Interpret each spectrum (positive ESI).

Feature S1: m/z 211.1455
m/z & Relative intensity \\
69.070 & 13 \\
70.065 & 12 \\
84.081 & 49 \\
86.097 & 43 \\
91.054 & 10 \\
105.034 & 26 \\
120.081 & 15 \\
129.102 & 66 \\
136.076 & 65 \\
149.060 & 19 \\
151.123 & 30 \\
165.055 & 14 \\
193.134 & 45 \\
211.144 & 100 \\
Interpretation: Best ion formula, uncertain: C11H19N2O2+. Retention time: 1.3 min.
Peak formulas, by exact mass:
69.070 C5H9+
70.065 C4H8N+
84.081 C5H10N+
86.097 C5H12N+
91.054 C7H7+
105.034 C7H5O+
120.081 C8H10N+ (loss of C3H9NO2)
129.102 C6H13N2O+ (loss of C5H6O)
136.076 C8H10NO+ (loss of C3H9NO)
151.123 C9H15N2+ (loss of C2H4O2)
193.134 C11H17N2O+ (loss of H2O)
211.144 C11H19N2O2+ precursor

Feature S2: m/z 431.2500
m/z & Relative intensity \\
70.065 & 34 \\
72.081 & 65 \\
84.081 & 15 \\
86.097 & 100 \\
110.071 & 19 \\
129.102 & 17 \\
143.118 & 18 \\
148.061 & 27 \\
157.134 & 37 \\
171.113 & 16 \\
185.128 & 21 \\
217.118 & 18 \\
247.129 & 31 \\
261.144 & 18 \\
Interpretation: Likely formula C19H34N4O7 ([M+H]+, ion C19H35N4O7+). Retention time: 1.5 min.
Peak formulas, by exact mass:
70.065 C4H8N+
72.081 C4H10N+
84.081 C5H10N+
86.097 C5H12N+
110.071 C5H8N3+
129.102 C6H13N2O+
143.118 C7H15N2O+
148.061 C5H10NO4+
157.134 C8H17N2O+
171.113 C8H15N2O2+
185.128 C9H17N2O2+
217.118 C9H17N2O4+
247.129 C10H19N2O5+
261.144 C11H21N2O5+

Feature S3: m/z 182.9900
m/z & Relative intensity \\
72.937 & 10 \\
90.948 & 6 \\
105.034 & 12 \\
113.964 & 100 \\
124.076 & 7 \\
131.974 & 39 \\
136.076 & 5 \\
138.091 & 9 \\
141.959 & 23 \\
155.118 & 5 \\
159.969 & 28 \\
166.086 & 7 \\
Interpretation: Reads as inorganic or metal-containing ion. Retention time: 1.3 min.

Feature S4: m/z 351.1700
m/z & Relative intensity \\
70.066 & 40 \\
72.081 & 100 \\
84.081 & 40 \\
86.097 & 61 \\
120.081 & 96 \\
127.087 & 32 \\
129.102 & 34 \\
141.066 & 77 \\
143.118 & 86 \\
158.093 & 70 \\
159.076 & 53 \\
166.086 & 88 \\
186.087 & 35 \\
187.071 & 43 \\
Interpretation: By mass alone: 159.076 C6H11N2O3+, 141.066 C6H9N2O2+, 120.081 C8H10N+, 86.097 C5H12N+, 84.081 C5H10N+, 72.081 C4H10N+, 70.066 C4H8N+. Retention time: 1.4 min.

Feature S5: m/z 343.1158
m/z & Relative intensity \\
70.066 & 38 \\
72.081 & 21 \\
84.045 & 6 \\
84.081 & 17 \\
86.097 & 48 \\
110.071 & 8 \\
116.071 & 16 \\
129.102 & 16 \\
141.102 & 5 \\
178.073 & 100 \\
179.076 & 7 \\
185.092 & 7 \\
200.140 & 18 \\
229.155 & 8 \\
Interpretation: By mass alone: 116.071 C5H10NO2+, 86.097 C5H12N+, 84.081 C5H10N+, 84.045 C4H6NO+, 72.081 C4H10N+, 70.066 C4H8N+. Retention time: 1.5 min.

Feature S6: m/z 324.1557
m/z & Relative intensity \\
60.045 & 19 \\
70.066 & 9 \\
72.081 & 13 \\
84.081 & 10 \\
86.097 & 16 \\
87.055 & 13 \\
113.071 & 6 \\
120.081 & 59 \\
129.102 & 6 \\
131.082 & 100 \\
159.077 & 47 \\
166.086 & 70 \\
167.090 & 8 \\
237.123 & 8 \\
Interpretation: [M+H]+ of C15H21N3O5; probably Ala-Ser-Phe, CC(N)C(=O)NC(CO)C(=O)NC(Cc1ccccc1)C(=O)O or a near isomer. Class: Polypeptides. Retention time: 1.4 min.
Ranked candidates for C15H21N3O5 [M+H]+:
Ala-Ser-Phe, CC(N)C(=O)NC(CO)C(=O)NC(Cc1ccccc1)C(=O)O (0.75)
not listed (0.25)
Peak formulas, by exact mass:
60.045 C2H6NO+
70.066 C4H8N+
72.081 C4H10N+
84.081 C5H10N+
86.097 C5H12N+
87.055 C3H7N2O+
113.071 C5H9N2O+
120.081 C8H10N+
129.102 C6H13N2O+
131.082 C5H11N2O2+
159.077 C6H11N2O3+
166.086 C9H12NO2+
237.123 C12H17N2O3+ (loss of C3H5NO2)

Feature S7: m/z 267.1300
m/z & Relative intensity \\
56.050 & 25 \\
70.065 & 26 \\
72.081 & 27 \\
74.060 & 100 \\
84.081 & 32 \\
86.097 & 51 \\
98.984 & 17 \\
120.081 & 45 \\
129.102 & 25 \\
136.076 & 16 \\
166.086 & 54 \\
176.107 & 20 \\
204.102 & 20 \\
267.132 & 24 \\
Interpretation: By mass alone: 86.097 C5H12N+, 84.081 C5H10N+, 74.060 C3H8NO+, 72.081 C4H10N+, 70.065 C4H8N+, 56.050 C3H6N+. Retention time: 1.3 min.

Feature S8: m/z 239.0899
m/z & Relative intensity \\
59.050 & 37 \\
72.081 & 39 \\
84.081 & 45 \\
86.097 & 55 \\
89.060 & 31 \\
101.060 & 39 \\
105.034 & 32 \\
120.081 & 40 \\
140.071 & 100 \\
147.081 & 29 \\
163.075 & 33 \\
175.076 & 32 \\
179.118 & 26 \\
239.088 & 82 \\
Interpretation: By mass alone: 120.081 C8H10N+, 89.060 C4H9O2+, 86.097 C5H12N+, 84.081 C5H10N+, 72.081 C4H10N+, 59.050 C3H7O+. Ranked ion formulas (unconfirmed): C6H16N4O4P+, score 0.30. Retention time: 1.3 min.

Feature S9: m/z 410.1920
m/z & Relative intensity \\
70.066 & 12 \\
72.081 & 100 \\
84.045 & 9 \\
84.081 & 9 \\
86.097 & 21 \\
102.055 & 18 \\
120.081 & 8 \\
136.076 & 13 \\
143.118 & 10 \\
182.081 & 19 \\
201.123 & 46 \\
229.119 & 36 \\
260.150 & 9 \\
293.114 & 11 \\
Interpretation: [M+H]+ of C19H27N3O7; a weak lead is Glu-Val-Tyr, CC(C)C(NC(=O)C(N)CCC(=O)O)C(=O)NC(Cc1ccc(O)cc1)C(=O)O or something close to it. Retention time: 1.5 min.
Ranked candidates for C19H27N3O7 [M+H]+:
Val-Glu-Tyr, CC(C)C(N)C(=O)NC(CCC(=O)O)C(=O)NC(Cc1ccc(O)cc1)C(=O)O (0.15)
Glu-Val-Tyr, CC(C)C(NC(=O)C(N)CCC(=O)O)C(=O)NC(Cc1ccc(O)cc1)C(=O)O (0.09)
not listed (0.76)
Peak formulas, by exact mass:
70.066 C4H8N+
72.081 C4H10N+
84.045 C4H6NO+
84.081 C5H10N+
86.097 C5H12N+
102.055 C4H8NO2+
120.081 C8H10N+
136.076 C8H10NO+
143.118 C7H15N2O+
182.081 C9H12NO3+
201.123 C9H17N2O3+
229.119 C10H17N2O4+
260.150 C12H22NO5+
293.114 C14H17N2O5+

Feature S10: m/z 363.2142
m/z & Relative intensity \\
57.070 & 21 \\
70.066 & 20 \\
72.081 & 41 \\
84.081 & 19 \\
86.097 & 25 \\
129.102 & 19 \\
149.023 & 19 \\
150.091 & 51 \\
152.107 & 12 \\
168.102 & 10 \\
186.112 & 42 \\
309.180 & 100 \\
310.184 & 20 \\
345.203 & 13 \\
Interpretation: Likely formula C16H30N2O7 ([M+H]+, ion C16H31N2O7+). Retention time: 1.6 min.
Peak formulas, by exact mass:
57.070 C4H9+
70.066 C4H8N+
72.081 C4H10N+
84.081 C5H10N+
86.097 C5H12N+
129.102 C6H13N2O+
149.023 C8H5O3+
150.091 C9H12NO+
152.107 C9H14NO+
168.102 C9H14NO2+
186.112 C9H16NO3+
309.180 C16H25N2O4+ (loss of 3 H2O)
345.203 C16H29N2O6+ (loss of H2O)

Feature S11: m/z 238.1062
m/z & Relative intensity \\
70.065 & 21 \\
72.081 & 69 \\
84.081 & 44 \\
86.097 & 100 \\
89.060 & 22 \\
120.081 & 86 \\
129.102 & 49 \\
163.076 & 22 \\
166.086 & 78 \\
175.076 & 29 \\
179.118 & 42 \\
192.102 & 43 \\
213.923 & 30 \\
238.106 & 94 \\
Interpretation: Best ion formula, uncertain: C10H17NNaO4+. This scan alone may not settle the call. Retention time: 1.3 min.
Peak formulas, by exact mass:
70.065 C4H8N+
72.081 C4H10N+
84.081 C5H10N+
86.097 C5H12N+
89.060 C4H9O2+
120.081 C8H10N+
163.076 C10H11O2+ (loss of H6NNaO2)
166.086 C9H12NO2+ (loss of CH5NaO2)
238.106 C10H17NNaO4+ precursor

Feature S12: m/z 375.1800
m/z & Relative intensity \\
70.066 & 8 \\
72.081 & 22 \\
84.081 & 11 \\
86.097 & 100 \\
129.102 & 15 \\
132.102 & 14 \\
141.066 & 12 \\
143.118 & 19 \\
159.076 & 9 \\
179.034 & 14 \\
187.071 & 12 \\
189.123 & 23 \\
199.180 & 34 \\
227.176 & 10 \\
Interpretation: By mass alone: 159.076 C6H11N2O3+, 141.066 C6H9N2O2+, 86.097 C5H12N+, 84.081 C5H10N+, 72.081 C4H10N+, 70.066 C4H8N+. Retention time: 1.3 min.

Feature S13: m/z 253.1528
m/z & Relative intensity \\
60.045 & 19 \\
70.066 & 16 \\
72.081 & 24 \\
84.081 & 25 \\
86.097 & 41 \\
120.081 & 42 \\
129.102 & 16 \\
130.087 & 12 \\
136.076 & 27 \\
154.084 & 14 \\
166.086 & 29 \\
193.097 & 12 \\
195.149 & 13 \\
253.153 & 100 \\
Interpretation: Best ion formula, uncertain: C11H22N2NaO3+. Retention time: 1.2 min.
Peak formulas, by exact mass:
60.045 C2H6NO+
70.066 C4H8N+
72.081 C4H10N+
84.081 C5H10N+
86.097 C5H12N+
120.081 C8H10N+
129.102 C6H13N2O+
130.087 C6H12NO2+
136.076 C8H10NO+
154.084 C6H13NNaO2+ (loss of C5H9NO)
166.086 C9H12NO2+ (loss of C2H10NNaO)
195.149 C11H19N2O+ (loss of H3NaO2)
253.153 C11H22N2NaO3+ precursor

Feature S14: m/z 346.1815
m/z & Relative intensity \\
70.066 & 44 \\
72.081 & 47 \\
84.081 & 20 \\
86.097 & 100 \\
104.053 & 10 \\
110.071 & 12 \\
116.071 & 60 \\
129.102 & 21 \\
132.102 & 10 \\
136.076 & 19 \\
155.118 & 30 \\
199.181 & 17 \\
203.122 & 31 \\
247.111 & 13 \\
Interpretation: [M+H]+ of C15H27N3O4S; a weak lead is Val-Met-Pro, CSCCC(NC(=O)C(N)C(C)C)C(=O)N1CCCC1C(=O)O or something close to it. Retention time: 1.6 min.
Ranked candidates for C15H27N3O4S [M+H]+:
Val-Met-Pro, CSCCC(NC(=O)C(N)C(C)C)C(=O)N1CCCC1C(=O)O (0.41)
not listed (0.59)
Peak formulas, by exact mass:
70.066 C4H8N+
72.081 C4H10N+
84.081 C5H10N+
86.097 C5H12N+
104.053 C4H10NS+
110.071 C5H8N3+
116.071 C5H10NO2+
129.102 C6H13N2O+
132.102 C6H14NO2+
136.076 C8H10NO+
155.118 C8H15N2O+
199.181 C11H23N2O+
203.122 C9H19N2OS+
247.111 C10H19N2O3S+ (loss of C5H9NO)

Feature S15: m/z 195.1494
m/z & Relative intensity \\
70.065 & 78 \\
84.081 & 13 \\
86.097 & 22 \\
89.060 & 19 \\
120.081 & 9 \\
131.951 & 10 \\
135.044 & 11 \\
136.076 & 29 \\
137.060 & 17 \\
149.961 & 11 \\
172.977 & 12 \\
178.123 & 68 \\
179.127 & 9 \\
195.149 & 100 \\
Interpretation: Likely formula C11H15NO ([M+NH4]+, ion C11H19N2O+). This scan alone may not settle the call. Retention time: 1.4 min.
Peak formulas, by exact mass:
70.065 C4H8N+
84.081 C5H10N+
86.097 C5H12N+
120.081 C8H10N+ (loss of C3H9NO)
136.076 C8H10NO+ (loss of C3H9N)
178.123 C11H16NO+ (loss of NH3)
195.149 C11H19N2O+ precursor

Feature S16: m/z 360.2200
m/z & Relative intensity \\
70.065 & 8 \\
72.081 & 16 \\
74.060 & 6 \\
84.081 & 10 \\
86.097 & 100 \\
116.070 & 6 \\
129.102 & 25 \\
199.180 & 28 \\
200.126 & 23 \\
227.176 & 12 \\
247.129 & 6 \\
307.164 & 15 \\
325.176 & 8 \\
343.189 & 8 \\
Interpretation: By mass alone: 116.070 C5H10NO2+, 86.097 C5H12N+, 84.081 C5H10N+, 74.060 C3H8NO+, 72.081 C4H10N+, 70.065 C4H8N+. Retention time: 1.4 min.

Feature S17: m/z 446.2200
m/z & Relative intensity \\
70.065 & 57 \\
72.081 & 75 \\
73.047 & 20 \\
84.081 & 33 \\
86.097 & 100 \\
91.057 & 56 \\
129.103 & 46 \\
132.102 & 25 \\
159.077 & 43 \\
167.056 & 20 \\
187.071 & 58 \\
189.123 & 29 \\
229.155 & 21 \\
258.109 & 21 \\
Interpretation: By mass alone: 86.097 C5H12N+, 84.081 C5H10N+, 72.081 C4H10N+, 70.065 C4H8N+. Retention time: 1.6 min.

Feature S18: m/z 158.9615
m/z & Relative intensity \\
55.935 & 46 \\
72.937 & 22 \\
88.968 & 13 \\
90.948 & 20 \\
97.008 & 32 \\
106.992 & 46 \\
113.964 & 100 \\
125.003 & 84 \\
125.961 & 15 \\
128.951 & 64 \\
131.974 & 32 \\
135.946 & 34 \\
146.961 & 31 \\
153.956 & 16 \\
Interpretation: Reads as inorganic or metal-containing ion. Retention time: 1.3 min.

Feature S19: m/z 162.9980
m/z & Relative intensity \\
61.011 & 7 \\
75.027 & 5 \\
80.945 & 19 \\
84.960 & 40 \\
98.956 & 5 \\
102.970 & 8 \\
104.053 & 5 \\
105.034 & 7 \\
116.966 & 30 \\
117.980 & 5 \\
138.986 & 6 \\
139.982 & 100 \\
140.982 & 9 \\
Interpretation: Reads as inorganic or metal-containing ion. Retention time: 1.4 min.

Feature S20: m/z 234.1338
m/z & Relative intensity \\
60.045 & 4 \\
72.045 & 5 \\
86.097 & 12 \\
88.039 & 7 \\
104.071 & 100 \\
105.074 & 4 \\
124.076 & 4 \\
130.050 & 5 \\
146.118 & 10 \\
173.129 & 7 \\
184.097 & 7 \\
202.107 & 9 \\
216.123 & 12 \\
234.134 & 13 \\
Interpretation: Tentatively Methyl pantothenate, COC(=O)CCNC(=O)C(O)C(C)(C)CO (C10H19NO5, [M+H]+). Retention time: 1.6 min.
Ranked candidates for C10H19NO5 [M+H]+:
Methyl pantothenate, COC(=O)CCNC(=O)C(O)C(C)(C)CO (0.64)
not listed (0.36)
Peak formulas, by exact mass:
60.045 C2H6NO+
72.045 C3H6NO+
86.097 C5H12N+
88.039 C3H6NO2+
104.071 C4H10NO2+
124.076 C7H10NO+
130.050 C5H8NO3+
146.118 C7H16NO2+ (loss of C3H4O3)
184.097 C9H14NO3+ (loss of CH6O2)
202.107 C9H16NO4+ (loss of CH4O)
216.123 C10H18NO4+ (loss of H2O)
234.134 C10H20NO5+ precursor

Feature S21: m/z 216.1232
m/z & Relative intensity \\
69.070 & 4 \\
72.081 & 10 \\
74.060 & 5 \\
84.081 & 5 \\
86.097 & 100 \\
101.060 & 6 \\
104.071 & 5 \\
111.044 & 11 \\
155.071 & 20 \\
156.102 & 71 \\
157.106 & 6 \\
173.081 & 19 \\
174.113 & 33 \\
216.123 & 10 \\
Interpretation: Likely formula C10H17NO4 ([M+H]+, ion C10H18NO4+). Retention time: 1.3 min.
Peak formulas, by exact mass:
69.070 C5H9+
72.081 C4H10N+
74.060 C3H8NO+
84.081 C5H10N+
86.097 C5H12N+
101.060 C5H9O2+
104.071 C4H10NO2+
111.044 C6H7O2+
155.071 C8H11O3+ (loss of C2H7NO)
156.102 C8H14NO2+ (loss of C2H4O2)
173.081 C8H13O4+ (loss of C2H5N)
174.113 C8H16NO3+ (loss of C2H2O)
216.123 C10H18NO4+ precursor

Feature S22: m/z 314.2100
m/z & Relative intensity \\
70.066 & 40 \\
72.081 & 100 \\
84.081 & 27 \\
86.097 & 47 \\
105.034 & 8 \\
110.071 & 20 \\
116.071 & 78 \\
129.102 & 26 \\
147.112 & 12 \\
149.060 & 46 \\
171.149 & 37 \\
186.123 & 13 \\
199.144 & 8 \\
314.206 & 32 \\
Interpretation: Likely formula C15H27N3O4 ([M+H]+, ion C15H28N3O4+). Retention time: 1.2 min.
Peak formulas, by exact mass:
70.066 C4H8N+
72.081 C4H10N+
84.081 C5H10N+
86.097 C5H12N+
105.034 C7H5O+
110.071 C5H8N3+
116.071 C5H10NO2+
129.102 C6H13N2O+
147.112 C6H15N2O2+
149.060 C9H9O2+
171.149 C9H19N2O+
186.123 C8H16N3O2+
199.144 C10H19N2O2+
314.206 C15H28N3O4+ precursor

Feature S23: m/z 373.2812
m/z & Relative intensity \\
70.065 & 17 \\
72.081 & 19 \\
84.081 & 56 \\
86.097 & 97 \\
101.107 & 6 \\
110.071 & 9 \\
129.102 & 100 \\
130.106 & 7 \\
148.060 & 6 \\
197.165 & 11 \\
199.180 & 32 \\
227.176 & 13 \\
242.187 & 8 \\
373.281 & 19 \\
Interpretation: Likely formula C18H36N4O4 ([M+H]+, ion C18H37N4O4+). Retention time: 1.5 min.
Ranked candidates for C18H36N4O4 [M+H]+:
Lys-Leu-Leu, CC(C)CC(NC(=O)C(CC(C)C)NC(=O)C(N)CCCCN)C(=O)O (0.08)
Lys-Leu-Ile, CCC(C)C(NC(=O)C(CC(C)C)NC(=O)C(N)CCCCN)C(=O)O (0.04)
Lys-Ile-Leu, CCC(C)C(NC(=O)C(N)CCCCN)C(=O)NC(CC(C)C)C(=O)O (0.04)
Lys-Ile-Ile, CCC(C)C(NC(=O)C(NC(=O)C(N)CCCCN)C(C)CC)C(=O)O (0.04)
not listed (0.80)
Peak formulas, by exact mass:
70.065 C4H8N+
72.081 C4H10N+
84.081 C5H10N+
86.097 C5H12N+
101.107 C5H13N2+
110.071 C5H8N3+
129.102 C6H13N2O+
148.060 C5H10NO4+
197.165 C11H21N2O+
199.180 C11H23N2O+
227.176 C12H23N2O2+
242.187 C12H24N3O2+
373.281 C18H37N4O4+ precursor

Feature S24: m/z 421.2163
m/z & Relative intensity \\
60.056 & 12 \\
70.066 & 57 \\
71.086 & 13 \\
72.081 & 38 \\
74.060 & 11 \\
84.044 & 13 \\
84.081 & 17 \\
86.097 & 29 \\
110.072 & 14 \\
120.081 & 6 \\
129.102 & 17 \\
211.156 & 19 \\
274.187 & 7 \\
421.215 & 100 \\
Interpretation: By mass alone: 120.081 C8H10N+, 86.097 C5H12N+, 84.081 C5H10N+, 84.044 C4H6NO+, 74.060 C3H8NO+, 72.081 C4H10N+, 71.086 C5H11+, 70.066 C4H8N+. Retention time: 1.5 min.

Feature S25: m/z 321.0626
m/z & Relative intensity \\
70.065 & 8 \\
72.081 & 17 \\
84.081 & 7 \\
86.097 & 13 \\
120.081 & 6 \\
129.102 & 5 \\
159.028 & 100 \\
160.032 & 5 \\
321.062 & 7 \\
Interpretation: [M+Na]+ of C11H14N4O4S; a weak lead is 5'-Methylthioinosine, CSCC1OC(n2cnc3c(=O)[nH]cnc32)C(O)C1O or something close to it. Retention time: 1.4 min.
Ranked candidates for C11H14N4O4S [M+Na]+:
5'-Methylthioinosine, CSCC1OC(n2cnc3c(=O)[nH]cnc32)C(O)C1O (0.25)
CC1(n2cnc3c(=O)[nH]cnc32)OC(CO)C(O)C1S (0.06)
not listed (0.69)
Peak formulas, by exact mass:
70.065 C4H8N+
72.081 C4H10N+
84.081 C5H10N+
86.097 C5H12N+
120.081 C8H10N+
159.028 C5H4N4NaO+
321.062 C11H14N4NaO4S+ precursor

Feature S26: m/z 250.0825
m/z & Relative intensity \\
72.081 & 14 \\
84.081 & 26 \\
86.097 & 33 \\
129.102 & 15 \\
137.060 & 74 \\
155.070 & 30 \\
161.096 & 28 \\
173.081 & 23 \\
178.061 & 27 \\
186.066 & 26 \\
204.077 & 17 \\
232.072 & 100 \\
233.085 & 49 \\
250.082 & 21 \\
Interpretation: Likely formula C11H11N3O4 ([M+H]+, ion C11H12N3O4+). Retention time: 1.2 min.
Peak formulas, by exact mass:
137.060 C8H9O2+
155.070 C8H11O3+ (loss of C3HN3O)
178.061 C8H8N3O2+ (loss of C3H4O2)
186.066 C10H8N3O+ (loss of CH2O2 + H2O)
204.077 C10H10N3O2+ (loss of CH2O2)
232.072 C11H10N3O3+ (loss of H2O)
250.082 C11H12N3O4+ precursor

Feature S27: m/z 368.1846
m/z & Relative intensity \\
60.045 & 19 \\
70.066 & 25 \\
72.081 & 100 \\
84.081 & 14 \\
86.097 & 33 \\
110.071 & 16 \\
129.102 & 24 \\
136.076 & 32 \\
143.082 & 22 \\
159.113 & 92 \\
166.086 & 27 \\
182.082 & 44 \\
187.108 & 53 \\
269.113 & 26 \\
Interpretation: By mass alone: 86.097 C5H12N+, 84.081 C5H10N+, 72.081 C4H10N+, 70.066 C4H8N+, 60.045 C2H6NO+. Retention time: 1.4 min.

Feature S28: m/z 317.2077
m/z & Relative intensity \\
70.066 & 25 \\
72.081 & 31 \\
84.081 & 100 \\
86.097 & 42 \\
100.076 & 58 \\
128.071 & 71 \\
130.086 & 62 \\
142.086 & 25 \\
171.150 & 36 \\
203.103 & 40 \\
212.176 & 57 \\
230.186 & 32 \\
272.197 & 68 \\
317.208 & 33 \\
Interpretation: Likely formula C15H28N2O5 ([M+H]+, ion C15H29N2O5+). This scan alone may not settle the call. Retention time: 1.3 min.
Peak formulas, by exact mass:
70.066 C4H8N+
72.081 C4H10N+
84.081 C5H10N+
86.097 C5H12N+
100.076 C5H10NO+
128.071 C6H10NO2+
130.086 C6H12NO2+
142.086 C7H12NO2+
171.150 C9H19N2O+
203.103 C8H15N2O4+
317.208 C15H29N2O5+ precursor

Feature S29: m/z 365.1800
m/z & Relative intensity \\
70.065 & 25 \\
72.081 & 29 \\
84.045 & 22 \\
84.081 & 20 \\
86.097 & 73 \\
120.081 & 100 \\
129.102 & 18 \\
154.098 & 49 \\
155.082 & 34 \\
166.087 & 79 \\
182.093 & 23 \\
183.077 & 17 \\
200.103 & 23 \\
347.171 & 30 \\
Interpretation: Likely formula C15H26N4O5 ([M+Na]+, ion C15H26N4NaO5+). This ion alone may not settle the call. Retention time: 1.5 min.
Peak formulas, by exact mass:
70.065 C4H8N+
72.081 C4H10N+
84.045 C4H6NO+
84.081 C5H10N+
86.097 C5H12N+
120.081 C8H10N+
129.102 C6H13N2O+
154.098 C7H12N3O+
155.082 C7H11N2O2+
166.087 C9H12NO2+
182.093 C8H12N3O2+
183.077 C8H11N2O3+
200.103 C8H14N3O3+
347.171 C15H24N4NaO4+ (loss of H2O)

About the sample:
Source: Rattus norvegicus
Acquired on: Q Exactive
Preparation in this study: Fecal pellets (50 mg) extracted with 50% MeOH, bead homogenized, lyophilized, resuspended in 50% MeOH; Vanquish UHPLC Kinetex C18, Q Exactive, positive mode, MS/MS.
Sample: material: feces
Dataset: ONR RatStudy
Keywords: Sleep Deprivation
